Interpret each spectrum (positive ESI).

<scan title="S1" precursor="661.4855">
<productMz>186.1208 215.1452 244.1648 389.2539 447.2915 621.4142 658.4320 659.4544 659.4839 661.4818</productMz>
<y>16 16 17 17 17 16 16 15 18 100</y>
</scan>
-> The ion is C34H70NaO10+. Another ion of the same compound would help confirm this. RT = 5.7 min

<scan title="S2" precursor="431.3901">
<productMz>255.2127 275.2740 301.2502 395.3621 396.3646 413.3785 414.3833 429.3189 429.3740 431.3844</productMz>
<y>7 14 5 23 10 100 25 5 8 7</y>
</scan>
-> Tentative composition C29H51O2+. (p = 0.57). RT = 5.7 min.
Peak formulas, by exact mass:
- 275.2740 = C20H35+
- 301.2502 = C21H33O+
- 395.3621 = C29H47+ (loss of 2 H2O)
- 413.3785 = C29H49O+ (loss of H2O)
- 431.3844 = C29H51O2+ precursor

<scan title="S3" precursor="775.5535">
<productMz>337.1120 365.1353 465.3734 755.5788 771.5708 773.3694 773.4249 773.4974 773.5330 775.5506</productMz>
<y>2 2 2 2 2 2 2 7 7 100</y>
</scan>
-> Tentative composition C45H77NO7P+. The selected precursor is its M+1 isotope peak. RT = 5.7 min

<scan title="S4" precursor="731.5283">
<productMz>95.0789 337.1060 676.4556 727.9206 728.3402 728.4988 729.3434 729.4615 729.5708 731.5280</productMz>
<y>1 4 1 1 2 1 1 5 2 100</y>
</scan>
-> Tentative composition C38H76NaO11+. Another ion of the same compound would help confirm this. RT = 5.7 min

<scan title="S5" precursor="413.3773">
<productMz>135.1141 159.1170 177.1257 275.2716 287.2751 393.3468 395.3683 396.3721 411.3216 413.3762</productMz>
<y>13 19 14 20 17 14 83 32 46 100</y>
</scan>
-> Tentative composition C29H49O+. (p = 0.86). RT = 5.7 min.
Peak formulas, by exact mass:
- 159.1170 = C12H15+
- 177.1257 = C12H17O+
- 275.2716 = C20H35+
- 287.2751 = C21H35+
- 395.3683 = C29H47+ (loss of H2O)
- 413.3762 = C29H49O+ precursor

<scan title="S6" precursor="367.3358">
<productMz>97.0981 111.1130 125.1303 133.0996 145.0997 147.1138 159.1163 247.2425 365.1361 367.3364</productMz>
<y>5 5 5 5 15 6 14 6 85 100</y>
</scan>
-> The ion is C27H43+. RT = 5.7 min

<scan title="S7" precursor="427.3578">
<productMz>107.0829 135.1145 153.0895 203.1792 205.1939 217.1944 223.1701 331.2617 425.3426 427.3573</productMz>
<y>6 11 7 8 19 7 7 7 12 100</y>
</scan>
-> Tentative composition C29H47O2+. RT = 5.7 min

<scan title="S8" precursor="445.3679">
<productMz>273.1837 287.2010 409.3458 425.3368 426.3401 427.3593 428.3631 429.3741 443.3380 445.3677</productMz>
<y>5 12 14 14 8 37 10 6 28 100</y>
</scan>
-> Tentative composition C29H49O3+. (p = 0.90). RT = 5.7 min.
Peak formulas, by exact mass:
- 273.1837 = C18H25O2+
- 287.2010 = C19H27O2+
- 409.3458 = C29H45O+ (loss of 2 H2O)
- 427.3593 = C29H47O2+ (loss of H2O)
- 445.3677 = C29H49O3+ precursor

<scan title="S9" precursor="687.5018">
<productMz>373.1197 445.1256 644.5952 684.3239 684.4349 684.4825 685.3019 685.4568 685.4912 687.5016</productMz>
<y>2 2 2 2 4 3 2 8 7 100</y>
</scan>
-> Tentative composition C36H72NaO10+. Another ion of the same compound would help confirm this. RT = 5.7 min

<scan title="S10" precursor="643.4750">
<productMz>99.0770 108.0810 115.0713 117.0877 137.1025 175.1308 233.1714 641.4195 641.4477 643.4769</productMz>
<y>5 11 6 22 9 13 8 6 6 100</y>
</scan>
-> Tentative composition C36H67O9+. A better scan would help confirm this. RT = 5.7 min

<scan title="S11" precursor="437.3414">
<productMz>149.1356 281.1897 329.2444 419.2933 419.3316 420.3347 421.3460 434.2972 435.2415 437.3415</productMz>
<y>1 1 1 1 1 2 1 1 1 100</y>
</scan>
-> Tentative composition C30H45O2+. RT = 5.7 min

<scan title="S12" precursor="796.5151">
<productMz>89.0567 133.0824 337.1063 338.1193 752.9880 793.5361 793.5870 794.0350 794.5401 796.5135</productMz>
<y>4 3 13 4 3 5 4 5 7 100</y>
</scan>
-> Tentative composition C45H76NNaO7P+. Another ion of the same compound would help confirm this. RT = 5.8 min

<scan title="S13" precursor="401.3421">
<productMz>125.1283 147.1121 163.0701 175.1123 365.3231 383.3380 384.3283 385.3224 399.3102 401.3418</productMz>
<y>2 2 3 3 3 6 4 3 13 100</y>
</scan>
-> The ion is C27H45O2+. A better scan would help confirm this. RT = 5.8 min

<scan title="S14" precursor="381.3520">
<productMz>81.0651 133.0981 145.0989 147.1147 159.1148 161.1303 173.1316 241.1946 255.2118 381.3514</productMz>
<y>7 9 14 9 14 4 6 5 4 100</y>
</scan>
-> C28H45+; most likely C28H48O2 as [M+H-2H2O]+. No structure assigned. (p = 0.77). RT = 5.8 min.
Ranked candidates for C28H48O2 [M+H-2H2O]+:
- CC(C)C(C)CCC(C)C1CCC2C3C(O)C=C4CC(O)CCC4(C)C3CCC12C 10%
- other 90%
Peak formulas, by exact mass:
- 145.0989 = C11H13+
- 147.1147 = C11H15+
- 159.1148 = C12H15+
- 161.1303 = C12H17+
- 173.1316 = C13H17+
- 241.1946 = C18H25+
- 255.2118 = C19H27+
- 381.3514 = C28H45+ precursor

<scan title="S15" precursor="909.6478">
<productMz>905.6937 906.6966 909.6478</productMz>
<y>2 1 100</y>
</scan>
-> Tentative composition C46H94NaO15+. Another ion of the same compound would help confirm this. RT = 6.0 min

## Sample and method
Organism: Homo sapiens
Instrument: maXis
Material: skin
Clinical group: healthy
Study: DrugMetabolism
Repository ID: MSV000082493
